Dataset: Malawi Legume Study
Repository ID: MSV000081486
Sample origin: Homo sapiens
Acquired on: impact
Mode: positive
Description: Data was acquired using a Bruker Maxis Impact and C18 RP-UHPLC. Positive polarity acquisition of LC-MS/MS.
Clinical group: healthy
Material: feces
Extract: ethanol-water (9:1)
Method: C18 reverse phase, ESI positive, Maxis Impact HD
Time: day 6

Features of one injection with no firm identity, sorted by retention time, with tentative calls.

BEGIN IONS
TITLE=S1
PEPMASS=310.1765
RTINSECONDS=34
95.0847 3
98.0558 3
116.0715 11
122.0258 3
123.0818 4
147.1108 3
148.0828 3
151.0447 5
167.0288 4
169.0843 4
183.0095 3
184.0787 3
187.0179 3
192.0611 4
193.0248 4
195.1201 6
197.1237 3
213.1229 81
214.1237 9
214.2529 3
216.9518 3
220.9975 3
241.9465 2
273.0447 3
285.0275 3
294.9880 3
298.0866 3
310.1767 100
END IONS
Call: Ion formula probably C15H24N3O4+. (p = 0.56).
Structure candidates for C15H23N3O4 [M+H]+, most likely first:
- Pro-Pro-Pro, O=C(O)C1CCCN1C(=O)C1CCCN1C(=O)C1CCCN1 (30%)
- none of these (70%)
Peak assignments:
- 310.1767 precursor
- 213.1229 C10H17N2O3+ (loss of C5H7NO)
- 116.0715 C5H10NO2+ (loss of C10H14N2O2)
- 95.0847 C7H11+

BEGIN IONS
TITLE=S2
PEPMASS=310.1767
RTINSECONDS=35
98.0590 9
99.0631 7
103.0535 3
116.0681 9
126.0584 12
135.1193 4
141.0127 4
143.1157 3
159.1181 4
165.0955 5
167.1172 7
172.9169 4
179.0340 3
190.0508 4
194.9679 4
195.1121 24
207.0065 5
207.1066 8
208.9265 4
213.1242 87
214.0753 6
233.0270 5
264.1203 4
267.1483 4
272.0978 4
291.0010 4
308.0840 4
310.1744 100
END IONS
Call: Ion C15H24N3O4+, likely [M+H]+ of C15H23N3O4; structure open. (p = 0.80).
Structure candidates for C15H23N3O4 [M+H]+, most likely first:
- Pro-Pro-Pro, O=C(O)C1CCCN1C(=O)C1CCCN1C(=O)C1CCCN1 (39%)
- CC(O)C1C(=O)N2CCCC2C(=O)N2CCCC2C(=O)N1C (in silico) (5%)
- none of these (56%)
Peak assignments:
- 310.1744 precursor
- 213.1242 C10H17N2O3+ (loss of C5H7NO)
- 195.1121 C10H15N2O2+ (loss of C5H9NO2)
- 167.1172 C9H15N2O+ (loss of C6H9NO3)

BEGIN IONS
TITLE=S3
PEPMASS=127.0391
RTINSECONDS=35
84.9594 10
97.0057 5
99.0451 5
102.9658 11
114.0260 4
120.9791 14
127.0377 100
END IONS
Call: Likely inorganic or metal-containing ion. (p = 0.80)

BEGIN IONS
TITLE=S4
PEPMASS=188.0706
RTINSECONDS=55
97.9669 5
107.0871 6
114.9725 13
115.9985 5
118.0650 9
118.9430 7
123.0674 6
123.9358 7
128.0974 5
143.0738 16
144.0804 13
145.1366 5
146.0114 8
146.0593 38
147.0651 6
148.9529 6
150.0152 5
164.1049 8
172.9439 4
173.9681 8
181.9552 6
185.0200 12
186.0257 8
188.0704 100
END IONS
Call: The ion is C11H10NO2+.

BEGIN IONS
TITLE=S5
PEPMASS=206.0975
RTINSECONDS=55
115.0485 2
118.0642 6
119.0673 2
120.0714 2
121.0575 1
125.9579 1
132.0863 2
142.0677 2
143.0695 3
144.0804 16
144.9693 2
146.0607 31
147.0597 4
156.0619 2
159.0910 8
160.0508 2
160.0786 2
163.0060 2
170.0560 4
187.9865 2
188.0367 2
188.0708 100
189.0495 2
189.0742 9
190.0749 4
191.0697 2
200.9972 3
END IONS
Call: Ion formula probably C15H12N+. May be an in-source fragment. Some main peaks are unassigned, so the spectrum may be mixed.

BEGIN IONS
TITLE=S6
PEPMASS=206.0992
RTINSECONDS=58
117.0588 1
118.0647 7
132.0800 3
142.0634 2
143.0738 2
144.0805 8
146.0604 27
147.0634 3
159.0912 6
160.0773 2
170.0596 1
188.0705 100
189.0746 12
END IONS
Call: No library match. No formula scored well. Low-mass fragments fit 144.0805 C10H10N+, 118.0647 C8H8N+.

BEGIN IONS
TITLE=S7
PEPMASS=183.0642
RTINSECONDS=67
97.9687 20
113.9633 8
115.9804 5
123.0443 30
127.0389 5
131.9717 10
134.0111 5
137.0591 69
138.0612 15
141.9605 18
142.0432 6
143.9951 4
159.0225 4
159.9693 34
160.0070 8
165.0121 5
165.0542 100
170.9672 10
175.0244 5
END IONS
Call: Ion C9H11O4+, likely [M+H]+ of C9H10O4; structure open. This scan alone may not settle the call. (p = 0.90).
Structure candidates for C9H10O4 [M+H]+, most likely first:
- 3,5-Dihydroxyphenylpropionoic acid, O=C(O)CCc1cc(O)cc(O)c1 (21%)
- Dihydrocaffeic acid, O=C(O)CCc1ccc(O)c(O)c1 (15%)
- 4-Hydroxyphenyllactic acid, CC(O)(C(=O)O)c1ccc(O)cc1 (5%)
- O=C(O)CCc1ccc(O)cc1O (4%)
- none of these (55%)
Peak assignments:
- 165.0542 C9H9O3+ (loss of H2O)
- 137.0591 C8H9O2+ (loss of CH2O2)
- 127.0389 C6H7O3+ (loss of C3H4O)
- 123.0443 C7H7O2+ (loss of C2H4O2)

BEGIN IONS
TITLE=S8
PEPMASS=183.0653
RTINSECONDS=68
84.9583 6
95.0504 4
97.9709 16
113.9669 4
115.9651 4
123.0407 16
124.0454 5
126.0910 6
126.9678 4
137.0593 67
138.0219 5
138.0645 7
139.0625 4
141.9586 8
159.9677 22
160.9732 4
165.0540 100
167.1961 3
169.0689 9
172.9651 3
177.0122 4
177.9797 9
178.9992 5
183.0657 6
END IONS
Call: Ion C9H11O4+, likely [M+H]+ of C9H10O4; structure open. This scan alone may not settle the call. (p = 0.93).
Structure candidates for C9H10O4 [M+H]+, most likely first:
- 3,5-Dihydroxyphenylpropionoic acid, O=C(O)CCc1cc(O)cc(O)c1 (30%)
- Dihydrocaffeic acid, O=C(O)CCc1ccc(O)c(O)c1 (5%)
- none of these (65%)
Peak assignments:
- 183.0657 precursor
- 165.0540 C9H9O3+ (loss of H2O)
- 137.0593 C8H9O2+ (loss of CH2O2)

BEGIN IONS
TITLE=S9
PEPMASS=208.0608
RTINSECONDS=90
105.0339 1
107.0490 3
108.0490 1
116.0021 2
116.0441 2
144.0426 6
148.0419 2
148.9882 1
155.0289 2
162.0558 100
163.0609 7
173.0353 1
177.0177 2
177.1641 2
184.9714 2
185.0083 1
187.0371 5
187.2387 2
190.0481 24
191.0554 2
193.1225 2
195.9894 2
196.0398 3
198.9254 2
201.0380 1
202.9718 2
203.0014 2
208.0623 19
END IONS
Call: Ion C10H10NO4+, likely [M+H]+ of C10H9NO4; structure open. This scan alone may not settle the call. (p = 0.92).
Peak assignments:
- 208.0623 precursor
- 162.0558 C9H8NO2+ (loss of CH2O2)

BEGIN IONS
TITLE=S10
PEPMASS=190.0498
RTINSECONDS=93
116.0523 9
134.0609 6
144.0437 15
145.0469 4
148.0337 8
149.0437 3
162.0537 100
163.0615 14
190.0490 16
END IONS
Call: The ion is C10H8NO3+. This scan alone may not settle the call.

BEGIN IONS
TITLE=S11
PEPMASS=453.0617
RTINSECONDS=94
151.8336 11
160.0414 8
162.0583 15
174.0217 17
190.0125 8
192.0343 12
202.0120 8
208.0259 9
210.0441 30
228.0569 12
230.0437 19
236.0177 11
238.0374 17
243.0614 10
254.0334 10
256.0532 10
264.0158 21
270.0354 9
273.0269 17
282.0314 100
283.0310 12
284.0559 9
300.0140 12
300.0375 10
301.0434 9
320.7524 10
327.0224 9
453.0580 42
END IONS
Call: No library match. Tentative formulas, best first: C18H17N2O10S+ (92% of fragment height).

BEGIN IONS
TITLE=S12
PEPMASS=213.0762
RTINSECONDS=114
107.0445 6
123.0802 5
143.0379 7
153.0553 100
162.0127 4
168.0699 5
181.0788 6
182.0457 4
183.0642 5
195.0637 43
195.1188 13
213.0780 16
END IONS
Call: Ion formula probably C10H13O5+. (p = 0.89).
Structure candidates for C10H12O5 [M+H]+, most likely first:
- Pyrenocine P, COc1cc(=O)oc2c1COC(CO)C2 (11%)
- none of these (89%)
Peak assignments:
- 213.0780 precursor
- 183.0642 C9H11O4+ (loss of CH2O)
- 153.0553 C8H9O3+ (loss of C2H4O2)
- 123.0802 C8H11O+ (loss of C2H2O4)

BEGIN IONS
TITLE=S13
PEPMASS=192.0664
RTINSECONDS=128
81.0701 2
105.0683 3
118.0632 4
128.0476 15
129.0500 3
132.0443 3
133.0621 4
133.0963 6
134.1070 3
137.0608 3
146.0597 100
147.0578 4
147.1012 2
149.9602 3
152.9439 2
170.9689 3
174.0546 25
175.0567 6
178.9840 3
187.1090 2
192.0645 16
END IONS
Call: Ion C10H10NO3+, likely [M+H]+ of C10H9NO3; structure open. This scan alone may not settle the call. (p = 0.92).
Structure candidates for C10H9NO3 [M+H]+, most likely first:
- (2-oxo-2,3-dihydro-1H-indol-3-yl)acetic acid, O=C(O)CC1C(O)=Nc2ccccc21 (35%)
- none of these (65%)
Peak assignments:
- 192.0645 precursor
- 174.0546 C10H8NO2+ (loss of H2O)
- 146.0597 C9H8NO+ (loss of CH2O2)

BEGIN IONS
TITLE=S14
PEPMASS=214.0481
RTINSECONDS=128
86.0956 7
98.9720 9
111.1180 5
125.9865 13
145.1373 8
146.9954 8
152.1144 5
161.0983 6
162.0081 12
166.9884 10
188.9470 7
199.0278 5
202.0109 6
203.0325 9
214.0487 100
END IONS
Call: The ion is C10H9NNaO3+. Another ion of the same compound would help confirm this.

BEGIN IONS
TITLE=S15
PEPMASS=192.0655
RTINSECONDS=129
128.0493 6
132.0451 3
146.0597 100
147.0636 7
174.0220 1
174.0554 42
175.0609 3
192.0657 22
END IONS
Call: [M+H]+ of C10H9NO3, probably (2-oxo-2,3-dihydro-1H-indol-3-yl)acetic acid, O=C(O)CC1C(O)=Nc2ccccc21. Class: Indoles and derivatives. (p = 0.78).
Structure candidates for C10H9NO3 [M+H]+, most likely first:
- (2-oxo-2,3-dihydro-1H-indol-3-yl)acetic acid, O=C(O)CC1C(O)=Nc2ccccc21 (78%)
- 4-hydroxy-1,2-dihydroquinoline-2-carboxylic acid, O=C(O)C1C=C(O)c2ccccc2N1 (3%)
- none of these (19%)
Peak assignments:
- 192.0657 precursor
- 174.0554 C10H8NO2+ (loss of H2O)
- 146.0597 C9H8NO+ (loss of CH2O2)
- 128.0493 C9H6N+ (loss of CH2O2 + H2O)

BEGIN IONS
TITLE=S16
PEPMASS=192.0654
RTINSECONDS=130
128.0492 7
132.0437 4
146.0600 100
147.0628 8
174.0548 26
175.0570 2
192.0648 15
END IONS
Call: [M+H]+ of C10H9NO3, probably (2-oxo-2,3-dihydro-1H-indol-3-yl)acetic acid, O=C(O)CC1C(O)=Nc2ccccc21. Class: Indoles and derivatives. (p = 0.78).
Structure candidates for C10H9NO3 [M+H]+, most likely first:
- (2-oxo-2,3-dihydro-1H-indol-3-yl)acetic acid, O=C(O)CC1C(O)=Nc2ccccc21 (78%)
- 4-hydroxy-1,2-dihydroquinoline-2-carboxylic acid, O=C(O)C1C=C(O)c2ccccc2N1 (3%)
- none of these (19%)
Peak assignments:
- 192.0648 precursor
- 174.0548 C10H8NO2+ (loss of H2O)
- 146.0600 C9H8NO+ (loss of CH2O2)
- 128.0492 C9H6N+ (loss of CH2O2 + H2O)

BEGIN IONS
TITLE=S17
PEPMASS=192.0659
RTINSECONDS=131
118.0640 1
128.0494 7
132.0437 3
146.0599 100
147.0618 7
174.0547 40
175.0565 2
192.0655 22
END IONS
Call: [M+H]+ of C10H9NO3, probably (2-oxo-2,3-dihydro-1H-indol-3-yl)acetic acid, O=C(O)CC1C(O)=Nc2ccccc21. Class: Indoles and derivatives. (p = 0.78).
Structure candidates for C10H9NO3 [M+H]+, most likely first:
- (2-oxo-2,3-dihydro-1H-indol-3-yl)acetic acid, O=C(O)CC1C(O)=Nc2ccccc21 (78%)
- 4-hydroxy-1,2-dihydroquinoline-2-carboxylic acid, O=C(O)C1C=C(O)c2ccccc2N1 (3%)
- none of these (19%)
Peak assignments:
- 192.0655 precursor
- 174.0547 C10H8NO2+ (loss of H2O)
- 146.0599 C9H8NO+ (loss of CH2O2)
- 128.0494 C9H6N+ (loss of CH2O2 + H2O)

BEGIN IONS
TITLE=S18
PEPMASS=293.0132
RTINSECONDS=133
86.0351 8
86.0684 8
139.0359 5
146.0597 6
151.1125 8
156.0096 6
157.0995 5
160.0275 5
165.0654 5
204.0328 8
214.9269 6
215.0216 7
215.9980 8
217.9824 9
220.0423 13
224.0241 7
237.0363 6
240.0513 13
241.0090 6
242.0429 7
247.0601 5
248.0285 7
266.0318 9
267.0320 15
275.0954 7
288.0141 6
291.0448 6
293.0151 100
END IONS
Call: Ion formula probably C9H10N4NaO2S2+. This scan alone may not settle the call.

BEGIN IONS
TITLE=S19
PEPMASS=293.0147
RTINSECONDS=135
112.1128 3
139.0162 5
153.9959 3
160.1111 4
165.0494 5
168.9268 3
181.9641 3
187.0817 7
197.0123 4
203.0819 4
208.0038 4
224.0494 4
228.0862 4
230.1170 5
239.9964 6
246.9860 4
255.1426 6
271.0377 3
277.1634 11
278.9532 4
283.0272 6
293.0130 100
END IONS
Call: Ion formula probably C9H10N4NaO2S2+. This scan alone may not settle the call.
